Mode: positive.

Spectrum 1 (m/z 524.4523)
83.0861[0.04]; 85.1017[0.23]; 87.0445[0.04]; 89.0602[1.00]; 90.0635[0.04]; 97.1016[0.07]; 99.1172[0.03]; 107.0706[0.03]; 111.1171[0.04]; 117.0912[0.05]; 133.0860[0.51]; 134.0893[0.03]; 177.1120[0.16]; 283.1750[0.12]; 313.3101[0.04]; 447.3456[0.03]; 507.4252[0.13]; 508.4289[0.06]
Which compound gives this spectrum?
Tentatively CCCCCCCCCCCCCCCCOCCOCCOCCOCCOCCOCCO or a related isomer (C28H58O7, [M+NH4]+). Likely class: Organooxygen compounds. RT = 361 s.
Peak formulas, by exact mass: 83.0861 C6H11+; 85.1017 C6H13+; 87.0445 C4H7O2+; 97.1016 C7H13+; 111.1171 C8H15+; 117.0912 C6H13O2+; 283.1750 C12H27O7+; 507.4252 C28H59O7+
Ranked candidates for C28H58O7 [M+NH4]+: CCCCCCCCCCCCCCCCOCCOCCOCCOCCOCCOCCO: 57%; something else: 43%

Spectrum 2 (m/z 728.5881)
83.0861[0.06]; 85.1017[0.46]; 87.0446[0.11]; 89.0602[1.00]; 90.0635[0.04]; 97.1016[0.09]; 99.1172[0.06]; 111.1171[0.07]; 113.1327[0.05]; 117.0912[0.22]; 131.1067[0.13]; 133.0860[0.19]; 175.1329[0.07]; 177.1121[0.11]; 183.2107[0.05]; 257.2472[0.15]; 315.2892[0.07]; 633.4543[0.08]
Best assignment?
Tentatively CCCCCCCCCCCCOCC(C)OCC(C)OCC(C)OCC(C)OCC(C)OCC(C)OCCOCCOCCOCCO or a related isomer (C38H78O11, [M+NH4]+). Likely class: Organooxygen compounds. RT = 361 s.
Peak formulas, by exact mass: 83.0861 C6H11+; 85.1017 C6H13+; 87.0446 C4H7O2+; 97.1016 C7H13+; 99.1172 C7H15+; 111.1171 C8H15+; 113.1327 C8H17+; 117.0912 C6H13O2+; 131.1067 C7H15O2+; 175.1329 C9H19O3+; 183.2107 C13H27+; 257.2472 C16H33O2+; 315.2892 C19H39O3+

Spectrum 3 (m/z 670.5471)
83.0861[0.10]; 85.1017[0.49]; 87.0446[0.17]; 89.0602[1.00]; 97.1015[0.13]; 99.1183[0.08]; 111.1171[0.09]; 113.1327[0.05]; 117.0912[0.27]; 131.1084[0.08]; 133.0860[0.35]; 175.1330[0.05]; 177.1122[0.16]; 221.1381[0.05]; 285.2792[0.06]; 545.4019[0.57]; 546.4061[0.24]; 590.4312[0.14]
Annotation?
Tentatively CCCCCCCCCCCCCCCCCOCCOCCOCCOCCOCCOCCOCCOCCOCCO or a related isomer (C35H72O10, [M+NH4]+). Likely class: Organooxygen compounds. RT = 363 s.
Peak formulas, by exact mass: 83.0861 C6H11+; 85.1017 C6H13+; 87.0446 C4H7O2+; 97.1015 C7H13+; 111.1171 C8H15+; 113.1327 C8H17+; 117.0912 C6H13O2+; 175.1330 C9H19O3+; 285.2792 C18H37O2+

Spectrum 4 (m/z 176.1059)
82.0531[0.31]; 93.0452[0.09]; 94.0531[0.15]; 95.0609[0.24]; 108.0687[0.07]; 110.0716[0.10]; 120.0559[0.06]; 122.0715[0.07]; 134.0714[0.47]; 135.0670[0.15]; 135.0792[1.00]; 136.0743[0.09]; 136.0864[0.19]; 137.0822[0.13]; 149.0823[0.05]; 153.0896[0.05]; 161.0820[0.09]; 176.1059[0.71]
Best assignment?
Tentative composition C11H14NO+. This scan alone may not settle the call. RT = 363 s

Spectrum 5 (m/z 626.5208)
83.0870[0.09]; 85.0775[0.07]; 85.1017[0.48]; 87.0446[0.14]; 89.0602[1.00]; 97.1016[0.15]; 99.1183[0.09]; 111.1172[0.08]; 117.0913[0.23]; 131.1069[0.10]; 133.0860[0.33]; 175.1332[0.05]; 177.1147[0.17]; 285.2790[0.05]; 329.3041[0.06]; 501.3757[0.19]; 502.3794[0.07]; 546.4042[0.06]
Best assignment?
Ion C33H72NO9+, likely [M+NH4]+ of C33H68O9; structure open. Likely class: Organooxygen compounds. This scan alone may not settle the call. RT = 365 s.
Peak formulas, by exact mass: 85.1017 C6H13+; 87.0446 C4H7O2+; 97.1016 C7H13+; 111.1172 C8H15+; 117.0913 C6H13O2+; 131.1069 C7H15O2+; 175.1332 C9H19O3+; 285.2790 C18H37O2+; 329.3041 C20H41O3+

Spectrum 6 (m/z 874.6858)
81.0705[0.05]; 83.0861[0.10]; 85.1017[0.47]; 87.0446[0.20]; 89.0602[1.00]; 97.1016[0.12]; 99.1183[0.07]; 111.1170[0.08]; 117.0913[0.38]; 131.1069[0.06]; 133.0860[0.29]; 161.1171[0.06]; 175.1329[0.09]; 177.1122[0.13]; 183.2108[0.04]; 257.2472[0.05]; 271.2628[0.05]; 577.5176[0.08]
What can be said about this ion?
Ion C45H96NO14+, likely [M+NH4]+ of C45H92O14; structure open. RT = 365 s.
Peak formulas, by exact mass: 81.0705 C6H9+; 83.0861 C6H11+; 85.1017 C6H13+; 87.0446 C4H7O2+; 89.0602 C4H9O2+; 97.1016 C7H13+; 111.1170 C8H15+; 117.0913 C6H13O2+; 131.1069 C7H15O2+; 161.1171 C8H17O3+; 175.1329 C9H19O3+; 177.1122 C8H17O4+; 183.2108 C13H27+; 257.2472 C16H33O2+; 271.2628 C17H35O2+

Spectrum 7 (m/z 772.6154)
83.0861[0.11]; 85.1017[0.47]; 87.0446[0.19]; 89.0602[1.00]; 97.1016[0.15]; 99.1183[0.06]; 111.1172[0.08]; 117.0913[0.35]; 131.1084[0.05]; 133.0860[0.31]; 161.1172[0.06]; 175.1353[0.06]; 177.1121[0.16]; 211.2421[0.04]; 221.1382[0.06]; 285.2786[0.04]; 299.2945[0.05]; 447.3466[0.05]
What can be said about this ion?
Tentatively CCCCCCCCCCCCCCCCCCOCCOCCOCCOCCOCCOCCOCCOCCOCCOCCOCCO or a related isomer (C40H82O12, [M+NH4]+). Likely class: Organooxygen compounds. RT = 365 s.
Peak formulas, by exact mass: 83.0861 C6H11+; 85.1017 C6H13+; 87.0446 C4H7O2+; 89.0602 C4H9O2+; 97.1016 C7H13+; 111.1172 C8H15+; 117.0913 C6H13O2+; 161.1172 C8H17O3+; 177.1121 C8H17O4+; 211.2421 C15H31+; 221.1382 C10H21O5+; 285.2786 C18H37O2+; 299.2945 C19H39O2+

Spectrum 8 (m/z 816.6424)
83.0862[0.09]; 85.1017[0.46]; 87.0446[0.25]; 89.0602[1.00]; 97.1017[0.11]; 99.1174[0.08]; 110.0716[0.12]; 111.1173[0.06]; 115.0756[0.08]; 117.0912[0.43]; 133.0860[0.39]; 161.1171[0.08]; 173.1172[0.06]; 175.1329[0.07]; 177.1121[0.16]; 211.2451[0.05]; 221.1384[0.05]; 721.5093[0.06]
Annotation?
Tentatively CCCCCCCCCCCCCOCCOCCOCCOCCOCCOCCOCCOCCOCCOCCOCCOCCOCCCCC or a related isomer (C42H86O13, [M+NH4]+). Likely class: Organooxygen compounds. RT = 365 s.
Peak formulas, by exact mass: 83.0862 C6H11+; 85.1017 C6H13+; 87.0446 C4H7O2+; 89.0602 C4H9O2+; 97.1017 C7H13+; 99.1174 C7H15+; 111.1173 C8H15+; 115.0756 C6H11O2+; 117.0912 C6H13O2+; 161.1171 C8H17O3+; 173.1172 C9H17O3+; 175.1329 C9H19O3+; 177.1121 C8H17O4+; 221.1384 C10H21O5+

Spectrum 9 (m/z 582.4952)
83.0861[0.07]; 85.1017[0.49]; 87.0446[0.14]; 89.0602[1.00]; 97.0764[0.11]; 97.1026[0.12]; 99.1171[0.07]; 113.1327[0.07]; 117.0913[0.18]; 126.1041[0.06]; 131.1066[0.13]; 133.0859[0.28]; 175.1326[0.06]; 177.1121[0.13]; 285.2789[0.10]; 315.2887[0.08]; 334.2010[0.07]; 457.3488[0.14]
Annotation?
Ion C31H68NO8+, likely [M+NH4]+ of C31H64O8; structure open. RT = 366 s.
Peak formulas, by exact mass: 83.0861 C6H11+; 85.1017 C6H13+; 87.0446 C4H7O2+; 99.1171 C7H15+; 113.1327 C8H17+; 117.0913 C6H13O2+; 131.1066 C7H15O2+; 175.1326 C9H19O3+; 285.2789 C18H37O2+; 315.2887 C19H39O3+
Ranked candidates for C31H64O8 [M+NH4]+: CCCCCCCCCCCCCCOCCOCCOCCOCCOCCOCCOCCOC(C)C (in silico): 9%; CCCCCCCCCCCCCCOCC(C)OCC(C)OCC(C)OCCOCCOCCOCCO: 8%; something else: 83%

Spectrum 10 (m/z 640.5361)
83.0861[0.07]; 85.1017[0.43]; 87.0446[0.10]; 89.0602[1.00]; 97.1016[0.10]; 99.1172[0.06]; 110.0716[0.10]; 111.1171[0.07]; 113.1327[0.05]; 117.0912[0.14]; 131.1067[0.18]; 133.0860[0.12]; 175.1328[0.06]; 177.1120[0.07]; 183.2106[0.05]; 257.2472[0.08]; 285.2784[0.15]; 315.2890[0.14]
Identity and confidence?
Ion C34H74NO9+, likely [M+NH4]+ of C34H70O9; structure open. Likely class: Organooxygen compounds. RT = 367 s.
Peak formulas, by exact mass: 83.0861 C6H11+; 85.1017 C6H13+; 87.0446 C4H7O2+; 97.1016 C7H13+; 99.1172 C7H15+; 111.1171 C8H15+; 113.1327 C8H17+; 117.0912 C6H13O2+; 131.1067 C7H15O2+; 175.1328 C9H19O3+; 183.2106 C13H27+; 257.2472 C16H33O2+; 285.2784 C18H37O2+; 315.2890 C19H39O3+
Ranked candidates for C34H70O9 [M+NH4]+: CCCCCCCCCCCCOCC(C)OCC(C)OCC(C)OCC(C)OCC(C)OCC(C)OCCOCCO: 10%; something else: 90%

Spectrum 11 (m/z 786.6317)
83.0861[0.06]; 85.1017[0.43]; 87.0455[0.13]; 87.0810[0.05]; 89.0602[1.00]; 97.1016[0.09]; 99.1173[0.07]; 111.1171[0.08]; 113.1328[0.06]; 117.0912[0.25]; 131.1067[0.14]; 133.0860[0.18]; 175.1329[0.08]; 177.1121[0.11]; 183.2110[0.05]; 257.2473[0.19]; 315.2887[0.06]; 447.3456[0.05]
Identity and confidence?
Tentatively CCCCCCCCCCCCCCOCC(C)OCC(C)OCC(C)OCC(C)OCC(C)OCCOCCOCCOCCOCCOCCO or a related isomer (C41H84O12, [M+NH4]+). Likely class: Organooxygen compounds. RT = 367 s.
Peak formulas, by exact mass: 83.0861 C6H11+; 85.1017 C6H13+; 87.0810 C5H11O+; 97.1016 C7H13+; 99.1173 C7H15+; 111.1171 C8H15+; 113.1328 C8H17+; 117.0912 C6H13O2+; 131.1067 C7H15O2+; 175.1329 C9H19O3+; 183.2110 C13H27+; 257.2473 C16H33O2+; 315.2887 C19H39O3+
Ranked candidates for C41H84O12 [M+NH4]+: CCCCCCCCCCCCCCOCC(C)OCC(C)OCC(C)OCC(C)OCC(C)OCCOCCOCCOCCOCCOCCO: 12%; something else: 88%

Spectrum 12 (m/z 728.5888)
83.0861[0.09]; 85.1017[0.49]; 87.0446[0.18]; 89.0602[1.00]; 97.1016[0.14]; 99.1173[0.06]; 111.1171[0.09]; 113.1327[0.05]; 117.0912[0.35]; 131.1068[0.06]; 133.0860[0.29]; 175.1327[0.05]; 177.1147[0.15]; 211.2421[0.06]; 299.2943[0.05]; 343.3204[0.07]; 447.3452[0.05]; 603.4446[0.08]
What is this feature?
Tentatively CCCCCCCCCCCCCCCCCCOCCOCCOCCOCCOCCOCCOCCOCCOCCOCCO or a related isomer (C38H78O11, [M+NH4]+). Likely class: Organooxygen compounds. RT = 367 s.
Peak formulas, by exact mass: 83.0861 C6H11+; 85.1017 C6H13+; 87.0446 C4H7O2+; 97.1016 C7H13+; 99.1173 C7H15+; 111.1171 C8H15+; 113.1327 C8H17+; 117.0912 C6H13O2+; 131.1068 C7H15O2+; 175.1327 C9H19O3+; 211.2421 C15H31+; 299.2943 C19H39O2+; 343.3204 C21H43O3+
Ranked candidates for C38H78O11 [M+NH4]+: CCCCCCCCCCCCCCCCCCOCCOCCOCCOCCOCCOCCOCCOCCOCCOCCO: 50%; something else: 50%

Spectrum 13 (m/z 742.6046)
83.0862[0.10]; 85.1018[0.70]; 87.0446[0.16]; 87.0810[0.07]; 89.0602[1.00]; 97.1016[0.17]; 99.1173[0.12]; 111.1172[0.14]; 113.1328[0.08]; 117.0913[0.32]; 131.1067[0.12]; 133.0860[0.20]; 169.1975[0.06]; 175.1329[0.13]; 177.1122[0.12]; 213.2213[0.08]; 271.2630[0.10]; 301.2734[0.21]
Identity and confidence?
Ion C39H84NO11+, likely [M+NH4]+ of C39H80O11; structure open. Likely class: Organooxygen compounds. RT = 369 s.
Peak formulas, by exact mass: 83.0862 C6H11+; 85.1018 C6H13+; 87.0446 C4H7O2+; 87.0810 C5H11O+; 97.1016 C7H13+; 99.1173 C7H15+; 111.1172 C8H15+; 113.1328 C8H17+; 117.0913 C6H13O2+; 131.1067 C7H15O2+; 175.1329 C9H19O3+; 213.2213 C14H29O+; 271.2630 C17H35O2+; 301.2734 C18H37O3+

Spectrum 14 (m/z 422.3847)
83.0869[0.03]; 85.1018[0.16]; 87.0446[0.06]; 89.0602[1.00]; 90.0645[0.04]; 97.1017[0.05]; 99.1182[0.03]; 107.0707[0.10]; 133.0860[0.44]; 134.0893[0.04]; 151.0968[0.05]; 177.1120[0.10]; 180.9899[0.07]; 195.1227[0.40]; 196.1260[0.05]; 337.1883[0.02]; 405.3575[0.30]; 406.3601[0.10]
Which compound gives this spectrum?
Tentatively 2-[2-[2-(2-pentadecoxyethoxy)ethoxy]ethoxy]ethanol, CCCCCCCCCCCCCCCOCCOCCOCCOCCO or a related isomer (C23H48O5, [M+NH4]+). Likely class: Organooxygen compounds. RT = 370 s.
Peak formulas, by exact mass: 85.1018 C6H13+; 87.0446 C4H7O2+; 97.1017 C7H13+; 107.0707 C4H11O3+; 151.0968 C6H15O4+; 195.1227 C8H19O5+; 405.3575 C23H49O5+
Ranked candidates for C23H48O5 [M+NH4]+: 2-[2-[2-(2-pentadecoxyethoxy)ethoxy]ethoxy]ethanol, CCCCCCCCCCCCCCCOCCOCCOCCOCCO: 53%; something else: 47%

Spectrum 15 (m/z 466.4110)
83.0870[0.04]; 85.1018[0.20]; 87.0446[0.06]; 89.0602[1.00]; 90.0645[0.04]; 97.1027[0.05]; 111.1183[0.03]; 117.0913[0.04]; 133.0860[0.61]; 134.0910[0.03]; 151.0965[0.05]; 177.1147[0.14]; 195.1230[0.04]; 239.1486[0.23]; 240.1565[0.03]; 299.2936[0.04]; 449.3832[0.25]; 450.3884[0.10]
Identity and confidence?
Tentatively CCCCCCCCCCCCCCCOCCOCCOCCOCCOCCO or a related isomer (C25H52O6, [M+NH4]+). Likely class: Organooxygen compounds. RT = 371 s.
Peak formulas, by exact mass: 85.1018 C6H13+; 87.0446 C4H7O2+; 117.0913 C6H13O2+; 151.0965 C6H15O4+; 239.1486 C10H23O6+; 449.3832 C25H53O6+
Ranked candidates for C25H52O6 [M+NH4]+: CCCCCCCCCCCCCCCOCCOCCOCCOCCOCCO: 54%; something else: 46%

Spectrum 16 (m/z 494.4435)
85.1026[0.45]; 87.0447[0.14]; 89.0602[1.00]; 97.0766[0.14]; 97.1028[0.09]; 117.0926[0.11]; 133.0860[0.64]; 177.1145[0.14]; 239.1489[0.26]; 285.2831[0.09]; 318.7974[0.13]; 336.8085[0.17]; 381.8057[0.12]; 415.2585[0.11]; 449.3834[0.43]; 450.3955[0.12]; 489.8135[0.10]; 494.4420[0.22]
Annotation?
Ion C27H60NO6+, likely [M+NH4]+ of C27H56O6; structure open. This scan alone may not settle the call. RT = 371 s.
Peak formulas, by exact mass: 87.0447 C4H7O2+; 239.1489 C10H23O6+; 449.3834 C25H53O6+; 494.4420 precursor
Ranked candidates for C27H56O6 [M+NH4]+: CCCCCCCCCCCCCCOCC(C)OCC(C)OCC(C)OCCOCCO: 18%; CCCCCCCCCCCCCCOCCOCCOCC(C)OCCOCCOCC (in silico): 3%; something else: 79%

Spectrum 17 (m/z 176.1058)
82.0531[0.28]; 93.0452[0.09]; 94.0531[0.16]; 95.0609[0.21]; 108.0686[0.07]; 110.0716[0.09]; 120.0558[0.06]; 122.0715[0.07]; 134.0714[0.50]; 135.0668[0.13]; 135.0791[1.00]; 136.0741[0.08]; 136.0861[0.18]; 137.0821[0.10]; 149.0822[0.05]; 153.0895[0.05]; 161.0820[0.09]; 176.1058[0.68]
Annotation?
Fragments with one fitting formula: 149.0822 C7H9N4+, 135.0668 C6H7N4+, 134.0714 C7H8N3+, 122.0715 C6H8N3+, 120.0558 C6H6N3+. RT = 373 s

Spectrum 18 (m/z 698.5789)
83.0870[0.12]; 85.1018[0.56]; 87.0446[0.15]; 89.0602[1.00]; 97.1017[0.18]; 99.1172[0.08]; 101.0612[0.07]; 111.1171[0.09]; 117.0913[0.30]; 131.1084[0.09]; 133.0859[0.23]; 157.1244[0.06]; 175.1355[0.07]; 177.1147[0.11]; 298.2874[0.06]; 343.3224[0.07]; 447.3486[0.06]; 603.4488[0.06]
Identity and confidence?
Ion C37H80NO10+, likely [M+NH4]+ of C37H76O10; structure open. RT = 378 s.
Peak formulas, by exact mass: 85.1018 C6H13+; 87.0446 C4H7O2+; 97.1017 C7H13+; 99.1172 C7H15+; 111.1171 C8H15+; 117.0913 C6H13O2+; 343.3224 C21H43O3+
Ranked candidates for C37H76O10 [M+NH4]+: CCCCCCCCCCCCCCOCC(C)OCC(C)OCC(C)OCC(C)OCC(C)OCCOCCOCCOCCO: 47%; CCCCCCCCCCCCCCCOCC(C)OCC(C)OCC(C)OCC(C)OCCOCCOCCOCCOCCO: 9%; something else: 44%

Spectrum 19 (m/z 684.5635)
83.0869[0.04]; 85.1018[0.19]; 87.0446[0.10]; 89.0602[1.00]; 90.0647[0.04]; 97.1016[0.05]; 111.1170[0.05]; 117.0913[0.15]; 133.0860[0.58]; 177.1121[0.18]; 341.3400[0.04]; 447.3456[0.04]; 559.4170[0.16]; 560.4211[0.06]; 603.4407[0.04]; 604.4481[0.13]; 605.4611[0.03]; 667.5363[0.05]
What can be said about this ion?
Tentatively CCCCCCCCCCCCCCCCCCOCCOCCOCCOCCOCCOCCOCCOCCOCCO or a related isomer (C36H74O10, [M+NH4]+). Likely class: Organooxygen compounds. RT = 378 s.
Peak formulas, by exact mass: 85.1018 C6H13+; 87.0446 C4H7O2+; 97.1016 C7H13+; 111.1170 C8H15+; 117.0913 C6H13O2+; 667.5363 C36H75O10+
Ranked candidates for C36H74O10 [M+NH4]+: CCCCCCCCCCCCCCCCCCOCCOCCOCCOCCOCCOCCOCCOCCOCCO: 51%; something else: 49%

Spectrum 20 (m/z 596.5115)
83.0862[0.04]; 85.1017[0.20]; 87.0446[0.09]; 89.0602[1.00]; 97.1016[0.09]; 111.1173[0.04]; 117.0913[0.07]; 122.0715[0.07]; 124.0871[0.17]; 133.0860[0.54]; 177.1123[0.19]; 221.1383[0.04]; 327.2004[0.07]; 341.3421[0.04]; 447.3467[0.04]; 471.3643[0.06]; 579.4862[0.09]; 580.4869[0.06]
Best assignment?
Tentatively CCCCCCCCCCCCCCCCCCOCCOCCOCCOCCOCCOCCOCCO or a related isomer (C32H66O8, [M+NH4]+). Likely class: Organooxygen compounds. RT = 378 s.
Peak formulas, by exact mass: 85.1017 C6H13+; 87.0446 C4H7O2+; 97.1016 C7H13+; 111.1173 C8H15+; 117.0913 C6H13O2+; 327.2004 C14H31O8+; 579.4862 C32H67O8+
Ranked candidates for C32H66O8 [M+NH4]+: CCCCCCCCCCCCCCCCCCOCCOCCOCCOCCOCCOCCOCCO: 66%; something else: 34%

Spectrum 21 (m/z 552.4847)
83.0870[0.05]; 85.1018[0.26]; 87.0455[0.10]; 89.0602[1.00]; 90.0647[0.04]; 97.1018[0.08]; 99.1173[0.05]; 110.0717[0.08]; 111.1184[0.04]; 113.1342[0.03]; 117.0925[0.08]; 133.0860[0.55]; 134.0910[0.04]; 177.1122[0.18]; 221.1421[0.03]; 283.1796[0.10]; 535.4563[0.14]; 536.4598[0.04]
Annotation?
Likely CCCCCCCCCCCCCCCCCCOCCOCCOCCOCCOCCOCCO or a close isomer (C30H62O7, [M+NH4]+). Likely class: Organooxygen compounds. RT = 379 s.
Peak formulas, by exact mass: 85.1018 C6H13+; 97.1018 C7H13+; 99.1173 C7H15+; 535.4563 C30H63O7+
Ranked candidates for C30H62O7 [M+NH4]+: CCCCCCCCCCCCCCCCCCOCCOCCOCCOCCOCCOCCO: 71%; something else: 29%

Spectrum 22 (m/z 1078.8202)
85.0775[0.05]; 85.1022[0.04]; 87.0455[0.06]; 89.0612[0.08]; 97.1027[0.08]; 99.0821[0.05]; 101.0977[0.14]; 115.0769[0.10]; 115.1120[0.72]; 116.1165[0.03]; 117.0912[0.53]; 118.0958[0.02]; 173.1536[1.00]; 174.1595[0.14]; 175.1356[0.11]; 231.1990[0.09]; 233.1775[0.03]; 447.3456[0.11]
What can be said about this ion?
Fragments with one fitting formula: 117.0912 C6H13O2+, 115.1120 C7H15O+. RT = 379 s

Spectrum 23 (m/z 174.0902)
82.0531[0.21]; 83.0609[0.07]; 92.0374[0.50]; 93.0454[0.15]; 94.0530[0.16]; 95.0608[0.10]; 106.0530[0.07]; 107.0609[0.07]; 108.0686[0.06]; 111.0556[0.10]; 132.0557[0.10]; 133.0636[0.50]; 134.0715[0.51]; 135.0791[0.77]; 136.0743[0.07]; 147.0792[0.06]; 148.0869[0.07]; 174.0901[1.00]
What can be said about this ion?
Fragments with one fitting formula: 134.0715 C7H8N3+, 132.0557 C7H6N3+, 107.0609 C6H7N2+. RT = 381 s

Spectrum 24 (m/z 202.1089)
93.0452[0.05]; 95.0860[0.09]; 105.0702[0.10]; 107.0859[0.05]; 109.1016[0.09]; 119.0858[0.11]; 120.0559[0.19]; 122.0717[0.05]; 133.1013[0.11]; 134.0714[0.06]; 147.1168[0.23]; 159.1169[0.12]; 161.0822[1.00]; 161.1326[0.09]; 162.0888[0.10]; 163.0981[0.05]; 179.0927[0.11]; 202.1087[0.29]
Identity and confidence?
Tentative composition C10H12N5+. RT = 381 s.
Peak formulas, by exact mass: 93.0452 C5H5N2+; 120.0559 C6H6N3+; 122.0717 C6H8N3+; 134.0714 C7H8N3+; 161.0822 C8H9N4+; 163.0981 C8H11N4+; 202.1087 precursor

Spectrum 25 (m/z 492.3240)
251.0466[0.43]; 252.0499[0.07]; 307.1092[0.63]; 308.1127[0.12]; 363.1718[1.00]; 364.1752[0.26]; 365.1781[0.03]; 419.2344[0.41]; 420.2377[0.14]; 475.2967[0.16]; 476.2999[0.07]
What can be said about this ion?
Tentatively bis(2,4-ditert-butylphenyl) hydrogen phosphate, CC(C)(C)c1ccc(OP(=O)(O)Oc2ccc(C(C)(C)C)cc2C(C)(C)C)c(C(C)(C)C)c1 (C28H43O4P, [M+NH4]+). Likely class: Organic phosphoric acids and derivatives. RT = 383 s.
Peak formulas, by exact mass: 251.0466 C12H12O4P+; 307.1092 C16H20O4P+; 363.1718 C20H28O4P+; 419.2344 C24H36O4P+; 475.2967 C28H44O4P+
Ranked candidates for C28H43O4P [M+NH4]+: bis(2,4-ditert-butylphenyl) hydrogen phosphate, CC(C)(C)c1ccc(OP(=O)(O)Oc2ccc(C(C)(C)C)cc2C(C)(C)C)c(C(C)(C)C)c1: 64%; bis(2,6-ditert-butylphenyl) hydrogen phosphate, CC(C)(C)c1cccc(C(C)(C)C)c1OP(=O)(O)Oc1c(C(C)(C)C)cccc1C(C)(C)C: 4%; bis(3,5-ditert-butylphenyl) hydrogen phosphate, CC(C)(C)c1cc(OP(=O)(O)Oc2cc(C(C)(C)C)cc(C(C)(C)C)c2)cc(C(C)(C)C)c1: 3%; something else: 29%

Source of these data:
Source given for the study: environmental samples
Acquired on: Q Exactive
Preparation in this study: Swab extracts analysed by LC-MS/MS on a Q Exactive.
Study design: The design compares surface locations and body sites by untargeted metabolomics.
Area: Driver
Material: car surface swab
Project: MS Human habitat Group 3
Accession: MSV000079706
